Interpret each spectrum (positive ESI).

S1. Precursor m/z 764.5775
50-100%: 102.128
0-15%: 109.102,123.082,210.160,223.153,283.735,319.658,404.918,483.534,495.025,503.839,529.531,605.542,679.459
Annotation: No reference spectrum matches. No confident formula. Fragments with one fitting formula: 123.082 C8H11O+, 102.128 C6H16N+. Elutes at 2025 s.

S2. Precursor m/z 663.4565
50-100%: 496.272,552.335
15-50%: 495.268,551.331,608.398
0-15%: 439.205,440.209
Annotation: Likely Tris(2,4-di-tert-butylphenyl)phosphate, CC(C)(C)c1ccc(OP(=O)(Oc2ccc(C(C)(C)C)cc2C(C)(C)C)Oc2ccc(C(C)(C)C)cc2C(C)(C)C)c(C(C)(C)C)c1 (C42H63O4P, [M+H]+). Elutes at 2026 s.

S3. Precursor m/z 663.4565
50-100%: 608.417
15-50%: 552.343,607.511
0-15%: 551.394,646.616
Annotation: Likely Tris(2,4-di-tert-butylphenyl)phosphate, CC(C)(C)c1ccc(OP(=O)(Oc2ccc(C(C)(C)C)cc2C(C)(C)C)Oc2ccc(C(C)(C)C)cc2C(C)(C)C)c(C(C)(C)C)c1 (C42H63O4P, [M+H]+). Class: Organic phosphoric acids and derivatives. A better scan would help confirm this. (p = 0.77). Elutes at 2027 s.
Candidates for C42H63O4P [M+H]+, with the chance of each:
  Tris(2,4-di-tert-butylphenyl)phosphate, CC(C)(C)c1ccc(OP(=O)(Oc2ccc(C(C)(C)C)cc2C(C)(C)C)Oc2ccc(C(C)(C)C)cc2C(C)(C)C)c(C(C)(C)C)c1 0.77
  not listed 0.23

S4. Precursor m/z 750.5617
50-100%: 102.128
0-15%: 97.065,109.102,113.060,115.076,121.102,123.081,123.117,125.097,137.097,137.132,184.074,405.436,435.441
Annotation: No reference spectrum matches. No confident formula. Fragments with one fitting formula: 137.132 C10H17+, 125.097 C8H13O+, 123.117 C9H15+, 123.081 C8H11O+, 109.102 C8H13+, 102.128 C6H16N+, 97.065 C6H9O+. Elutes at 2027 s.

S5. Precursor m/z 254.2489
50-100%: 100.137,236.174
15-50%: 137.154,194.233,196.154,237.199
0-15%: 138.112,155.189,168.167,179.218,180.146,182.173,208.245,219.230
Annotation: Tentative composition C16H32NO+. A better scan would help confirm this. Some main peaks are unassigned, so the spectrum may be mixed. Elutes at 2030 s.

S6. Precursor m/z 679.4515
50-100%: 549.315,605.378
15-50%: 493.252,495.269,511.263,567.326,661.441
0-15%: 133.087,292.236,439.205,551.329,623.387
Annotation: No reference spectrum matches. No confident formula. Precursor loses H2O to 661.441. Fragments with one fitting formula: 133.087 C6H13O3+. Elutes at 2030 s.

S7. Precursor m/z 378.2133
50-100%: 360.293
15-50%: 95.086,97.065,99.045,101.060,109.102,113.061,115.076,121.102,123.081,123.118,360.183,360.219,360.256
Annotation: Tentative composition C17H32NO8+. This spectrum alone may not be enough to confirm it. (p = 0.54). Elutes at 2031 s.
Candidates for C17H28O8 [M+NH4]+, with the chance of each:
  C(OCC(COCC1CO1)(COCC1CO1)COCC1CO1)C1CO1 0.11
  not listed 0.89
Annotated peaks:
  123.118 = C9H15+
  123.081 = C8H11O+
  121.102 = C9H13+
  115.076 = C6H11O2+
  113.061 = C6H9O2+
  109.102 = C8H13+
  101.060 = C5H9O2+
  99.045 = C5H7O2+
  97.065 = C6H9O+
  95.086 = C7H11+

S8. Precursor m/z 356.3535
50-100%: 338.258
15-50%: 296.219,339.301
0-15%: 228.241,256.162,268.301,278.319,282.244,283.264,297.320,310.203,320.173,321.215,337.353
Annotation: Tentative composition C22H46NO2+. Some main peaks are unassigned, so the spectrum may be mixed. Elutes at 2032 s.

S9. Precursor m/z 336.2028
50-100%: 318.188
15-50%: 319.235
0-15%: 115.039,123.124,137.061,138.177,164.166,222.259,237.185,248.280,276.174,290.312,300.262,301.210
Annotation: Tentative composition C15H30NO7+. This spectrum alone may not be enough to confirm it. Elutes at 2033 s.

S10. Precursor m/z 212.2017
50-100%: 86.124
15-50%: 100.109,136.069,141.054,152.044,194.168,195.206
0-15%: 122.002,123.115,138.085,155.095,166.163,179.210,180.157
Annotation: Tentative composition C13H26NO+. A better scan would help confirm this. Some main peaks are unassigned, so the spectrum may be mixed. Elutes at 2034 s.

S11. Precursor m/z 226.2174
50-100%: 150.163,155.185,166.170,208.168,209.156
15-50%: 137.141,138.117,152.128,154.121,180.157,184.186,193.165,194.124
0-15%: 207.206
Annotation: Tentative composition C14H28NO+. A better scan would help confirm this. Some main peaks are unassigned, so the spectrum may be mixed. Elutes at 2034 s.

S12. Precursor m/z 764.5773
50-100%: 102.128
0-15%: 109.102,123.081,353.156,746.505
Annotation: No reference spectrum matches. No confident formula. Fragments with one fitting formula: 109.102 C8H13+, 102.128 C6H16N+. Elutes at 2034 s.

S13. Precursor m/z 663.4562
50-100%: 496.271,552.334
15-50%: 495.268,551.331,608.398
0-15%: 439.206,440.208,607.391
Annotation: Likely Tris(2,4-di-tert-butylphenyl)phosphate, CC(C)(C)c1ccc(OP(=O)(Oc2ccc(C(C)(C)C)cc2C(C)(C)C)Oc2ccc(C(C)(C)C)cc2C(C)(C)C)c(C(C)(C)C)c1 (C42H63O4P, [M+H]+). Elutes at 2035 s.

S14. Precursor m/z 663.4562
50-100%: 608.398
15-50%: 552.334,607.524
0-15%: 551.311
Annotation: Ion formula C42H64O4P+; adduct and structure open. A better scan would help confirm this. Elutes at 2035 s.

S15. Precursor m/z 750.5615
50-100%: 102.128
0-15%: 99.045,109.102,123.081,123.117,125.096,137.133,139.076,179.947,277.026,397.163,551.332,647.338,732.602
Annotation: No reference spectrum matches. No confident formula. Fragments with one fitting formula: 137.133 C10H17+, 123.117 C9H15+, 123.081 C8H11O+, 109.102 C8H13+, 102.128 C6H16N+, 99.045 C5H7O2+. Elutes at 2035 s.

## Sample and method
Organism or sample type: Homo sapiens
Instrument: LTQ Orbitrap Velos
Treatment: SARS-CoV-2 infection (USA-WA1/2020)
Time: 24 h
Strain: HEK293T-ACE2
Material: cells
Dataset: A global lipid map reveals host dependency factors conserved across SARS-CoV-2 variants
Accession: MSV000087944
